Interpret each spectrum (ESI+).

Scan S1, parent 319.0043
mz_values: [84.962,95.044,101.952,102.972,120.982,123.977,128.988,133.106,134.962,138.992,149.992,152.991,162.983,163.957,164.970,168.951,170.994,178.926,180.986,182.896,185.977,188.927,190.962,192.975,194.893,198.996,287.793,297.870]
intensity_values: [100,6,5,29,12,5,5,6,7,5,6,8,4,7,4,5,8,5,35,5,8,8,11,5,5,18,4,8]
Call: No confident formula. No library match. Retention time: 410 s.

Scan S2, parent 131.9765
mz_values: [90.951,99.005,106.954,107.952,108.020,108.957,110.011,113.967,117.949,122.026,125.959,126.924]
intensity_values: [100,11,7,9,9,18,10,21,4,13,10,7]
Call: Likely inorganic or metal-containing ion. Retention time: 414 s.

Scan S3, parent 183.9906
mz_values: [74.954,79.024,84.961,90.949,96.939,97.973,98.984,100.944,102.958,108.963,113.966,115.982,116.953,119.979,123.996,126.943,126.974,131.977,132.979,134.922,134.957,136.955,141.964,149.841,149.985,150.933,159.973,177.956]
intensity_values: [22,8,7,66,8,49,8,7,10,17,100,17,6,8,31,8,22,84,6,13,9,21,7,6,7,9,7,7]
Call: Likely inorganic or metal-containing ion. Retention time: 425 s.

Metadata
Acquired on: maXis
Sample metadata: method: aqueous extract; run type: pooled QC
Dataset: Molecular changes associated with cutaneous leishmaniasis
